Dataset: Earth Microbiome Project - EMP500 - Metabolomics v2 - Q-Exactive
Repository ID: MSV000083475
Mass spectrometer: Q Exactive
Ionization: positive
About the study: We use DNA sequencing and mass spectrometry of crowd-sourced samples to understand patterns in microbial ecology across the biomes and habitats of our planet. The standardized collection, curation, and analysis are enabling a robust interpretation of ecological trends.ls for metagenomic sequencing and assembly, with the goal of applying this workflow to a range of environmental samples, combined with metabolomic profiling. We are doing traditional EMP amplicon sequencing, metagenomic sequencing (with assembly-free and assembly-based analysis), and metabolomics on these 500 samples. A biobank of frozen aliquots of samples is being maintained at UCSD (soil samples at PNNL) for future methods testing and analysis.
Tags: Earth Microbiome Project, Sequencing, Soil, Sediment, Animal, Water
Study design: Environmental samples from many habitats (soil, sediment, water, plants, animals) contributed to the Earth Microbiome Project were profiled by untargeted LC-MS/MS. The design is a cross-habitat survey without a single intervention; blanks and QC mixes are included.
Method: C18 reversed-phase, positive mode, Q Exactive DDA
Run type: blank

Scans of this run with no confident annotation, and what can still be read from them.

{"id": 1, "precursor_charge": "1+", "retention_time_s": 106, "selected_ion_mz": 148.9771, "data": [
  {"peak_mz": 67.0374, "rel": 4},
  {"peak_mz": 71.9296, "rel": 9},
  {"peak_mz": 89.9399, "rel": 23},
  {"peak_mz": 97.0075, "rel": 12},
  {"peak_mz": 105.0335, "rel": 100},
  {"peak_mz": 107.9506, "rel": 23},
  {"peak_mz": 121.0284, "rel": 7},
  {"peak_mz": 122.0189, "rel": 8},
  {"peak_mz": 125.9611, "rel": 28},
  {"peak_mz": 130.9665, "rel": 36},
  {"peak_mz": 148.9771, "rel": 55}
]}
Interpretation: Probably not a sample metabolite as such: iron adduct ion, FeC2H7NO3+. (p = 0.97)

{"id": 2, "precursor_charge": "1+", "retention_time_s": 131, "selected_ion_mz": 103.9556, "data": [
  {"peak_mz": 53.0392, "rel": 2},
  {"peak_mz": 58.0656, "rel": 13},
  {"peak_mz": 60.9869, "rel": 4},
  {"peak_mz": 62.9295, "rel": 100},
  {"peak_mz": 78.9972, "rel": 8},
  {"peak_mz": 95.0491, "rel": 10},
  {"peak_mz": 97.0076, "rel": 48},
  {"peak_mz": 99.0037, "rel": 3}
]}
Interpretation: Not annotated.

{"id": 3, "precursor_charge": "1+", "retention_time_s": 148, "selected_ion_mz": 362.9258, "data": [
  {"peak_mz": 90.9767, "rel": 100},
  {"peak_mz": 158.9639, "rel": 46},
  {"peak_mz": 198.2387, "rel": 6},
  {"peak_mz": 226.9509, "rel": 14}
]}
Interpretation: Probably not a sample metabolite as such: salt cluster ion, C5H5O10Na6+. (p = 0.94)

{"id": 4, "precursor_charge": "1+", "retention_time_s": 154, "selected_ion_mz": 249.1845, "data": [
  {"peak_mz": 55.9502, "rel": 4},
  {"peak_mz": 57.0703, "rel": 22, "assignment": "C4H9+"},
  {"peak_mz": 88.0228, "rel": 4},
  {"peak_mz": 124.0870, "rel": 12},
  {"peak_mz": 125.0903, "rel": 8},
  {"peak_mz": 137.0594, "rel": 10, "assignment": "C8H9O2+"},
  {"peak_mz": 193.1222, "rel": 58, "assignment": "C12H17O2+"},
  {"peak_mz": 249.1847, "rel": 100, "assignment": "C16H25O2+ (precursor)"}
]}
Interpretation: Tentatively 3',5'-Bis(tert-butyl)-4'-hydroxyacetophenone, CC(=O)c1cc(C(C)(C)C)c(O)c(C(C)(C)C)c1 or a related isomer (C16H24O2, [M+H]+). (p = 0.67).
Possible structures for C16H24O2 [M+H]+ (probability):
- 0.35 3',5'-Bis(tert-butyl)-4'-hydroxyacetophenone, CC(=O)c1cc(C(C)(C)C)c(O)c(C(C)(C)C)c1
- 0.06 methyl 3,5-ditert-butylbenzoate, COC(=O)c1cc(C(C)(C)C)cc(C(C)(C)C)c1
- 0.04 3,5-ditert-butyl-2-methoxybenzaldehyde, COc1c(C=O)cc(C(C)(C)C)cc1C(C)(C)C
- 0.55 none of these

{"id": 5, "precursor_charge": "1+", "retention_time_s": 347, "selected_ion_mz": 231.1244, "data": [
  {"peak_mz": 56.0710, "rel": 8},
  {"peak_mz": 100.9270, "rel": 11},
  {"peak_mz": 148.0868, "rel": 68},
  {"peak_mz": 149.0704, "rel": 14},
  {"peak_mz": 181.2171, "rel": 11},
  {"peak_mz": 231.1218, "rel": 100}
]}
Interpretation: Formula candidates: C12H15N4O+ 0.15.

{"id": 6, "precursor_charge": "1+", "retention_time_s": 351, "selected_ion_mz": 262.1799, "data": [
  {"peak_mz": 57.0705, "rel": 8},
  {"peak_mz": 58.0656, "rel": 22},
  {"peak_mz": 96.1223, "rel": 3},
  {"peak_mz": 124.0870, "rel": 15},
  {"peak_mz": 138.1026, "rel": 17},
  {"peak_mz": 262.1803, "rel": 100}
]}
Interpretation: Composition C16H24NO2+; not identified further. This scan alone may not settle the call.

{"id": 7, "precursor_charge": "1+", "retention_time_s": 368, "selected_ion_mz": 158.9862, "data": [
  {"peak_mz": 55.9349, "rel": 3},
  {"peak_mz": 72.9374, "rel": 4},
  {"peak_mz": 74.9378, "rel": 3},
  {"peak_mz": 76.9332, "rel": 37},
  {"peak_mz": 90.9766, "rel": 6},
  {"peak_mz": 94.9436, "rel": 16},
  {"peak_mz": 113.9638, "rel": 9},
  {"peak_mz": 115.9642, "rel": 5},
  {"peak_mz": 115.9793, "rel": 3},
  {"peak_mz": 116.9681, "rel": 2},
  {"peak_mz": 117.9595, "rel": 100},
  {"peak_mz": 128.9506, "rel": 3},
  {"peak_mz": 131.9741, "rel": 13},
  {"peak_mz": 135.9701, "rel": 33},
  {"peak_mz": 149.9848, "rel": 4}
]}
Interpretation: Reads as inorganic or metal-containing ion. (p = 0.80)

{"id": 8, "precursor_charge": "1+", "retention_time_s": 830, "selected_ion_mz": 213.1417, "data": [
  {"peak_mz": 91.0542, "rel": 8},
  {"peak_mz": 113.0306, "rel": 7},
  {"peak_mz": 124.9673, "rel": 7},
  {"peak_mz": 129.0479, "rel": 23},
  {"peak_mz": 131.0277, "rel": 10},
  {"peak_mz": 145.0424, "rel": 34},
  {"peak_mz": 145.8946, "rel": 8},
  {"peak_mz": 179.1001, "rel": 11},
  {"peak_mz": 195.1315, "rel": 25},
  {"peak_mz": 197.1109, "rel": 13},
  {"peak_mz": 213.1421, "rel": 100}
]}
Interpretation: Losses from the precursor: H2O to 195.1315.

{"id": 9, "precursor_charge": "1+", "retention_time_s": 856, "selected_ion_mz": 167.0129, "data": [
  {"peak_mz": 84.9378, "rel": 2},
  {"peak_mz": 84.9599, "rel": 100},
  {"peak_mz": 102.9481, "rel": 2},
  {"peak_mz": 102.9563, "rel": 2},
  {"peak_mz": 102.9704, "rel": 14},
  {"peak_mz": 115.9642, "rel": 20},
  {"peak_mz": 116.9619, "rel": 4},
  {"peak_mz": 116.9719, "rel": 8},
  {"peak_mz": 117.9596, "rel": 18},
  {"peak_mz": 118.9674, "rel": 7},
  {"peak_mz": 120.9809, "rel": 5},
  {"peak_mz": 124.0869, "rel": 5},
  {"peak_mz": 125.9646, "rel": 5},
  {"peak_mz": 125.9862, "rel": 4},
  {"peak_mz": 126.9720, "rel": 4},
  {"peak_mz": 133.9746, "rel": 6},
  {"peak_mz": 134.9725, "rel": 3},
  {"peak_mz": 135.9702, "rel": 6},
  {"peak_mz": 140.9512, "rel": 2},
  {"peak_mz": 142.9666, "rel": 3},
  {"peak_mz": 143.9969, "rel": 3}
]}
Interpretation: Reads as inorganic or metal-containing ion. (p = 0.80)
